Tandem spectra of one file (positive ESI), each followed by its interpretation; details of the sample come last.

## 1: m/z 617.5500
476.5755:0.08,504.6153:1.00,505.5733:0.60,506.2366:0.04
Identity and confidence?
Reads as inorganic or metal-containing ion. (p = 0.80). Elutes at 1190 s.

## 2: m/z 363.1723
251.0466:0.98 C12H12O4P+,307.1091:1.00 C16H20O4P+ (loss of C4H8),363.1717:0.29 precursor
Identity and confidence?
Tentative composition C20H28O4P+. (p = 0.54). Elutes at 1193 s.
Ranked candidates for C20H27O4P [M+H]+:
  23% bis(4-tert-butylphenyl) hydrogen phosphate, CC(C)(C)c1ccc(OP(=O)(O)Oc2ccc(C(C)(C)C)cc2)cc1
  8% bis(2-tert-butylphenyl) hydrogen phosphate, CC(C)(C)c1ccccc1OP(=O)(O)Oc1ccccc1C(C)(C)C
  69% none of these

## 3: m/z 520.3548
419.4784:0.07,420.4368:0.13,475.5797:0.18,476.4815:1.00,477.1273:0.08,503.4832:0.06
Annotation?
Tentative composition C30H51NO4P+. A better scan would help confirm this. Some main peaks are unassigned, so the spectrum may be mixed. Elutes at 1194 s.

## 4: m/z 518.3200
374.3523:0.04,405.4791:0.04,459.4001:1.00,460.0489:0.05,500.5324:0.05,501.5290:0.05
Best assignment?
Ion formula C24H50NNaO7P+; adduct and structure open. A better scan would help confirm this. Some main peaks are unassigned, so the spectrum may be mixed. Elutes at 1195 s.

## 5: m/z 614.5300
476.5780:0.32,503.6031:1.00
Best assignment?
Reads as inorganic or metal-containing ion. (p = 0.80). Elutes at 1197 s.

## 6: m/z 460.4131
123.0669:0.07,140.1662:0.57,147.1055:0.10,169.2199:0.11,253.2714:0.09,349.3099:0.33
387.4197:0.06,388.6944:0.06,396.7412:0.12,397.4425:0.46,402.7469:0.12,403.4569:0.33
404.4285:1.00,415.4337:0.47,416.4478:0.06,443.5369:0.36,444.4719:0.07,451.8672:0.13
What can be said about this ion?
Tentative composition C30H54NO2+. Some main peaks are unassigned, so the spectrum may be mixed. Elutes at 1200 s.

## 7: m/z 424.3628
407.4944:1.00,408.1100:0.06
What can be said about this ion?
Ion formula C22H50NO6+; adduct and structure open. A better scan would help confirm this. Some main peaks are unassigned, so the spectrum may be mixed. Elutes at 1204 s.

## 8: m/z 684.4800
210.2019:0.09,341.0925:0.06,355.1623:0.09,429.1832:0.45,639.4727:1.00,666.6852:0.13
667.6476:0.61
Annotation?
Reads as siloxane background ion. A better scan would help confirm this. (p = 0.93). Elutes at 1205 s.

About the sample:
Sample origin: Homo sapiens
Acquired on: LTQ Orbitrap Velos
Method: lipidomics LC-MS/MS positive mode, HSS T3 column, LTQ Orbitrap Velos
Time: 36 h
Treatment: icMERS-CoV infection
Material: primary human airway epithelial cells
Data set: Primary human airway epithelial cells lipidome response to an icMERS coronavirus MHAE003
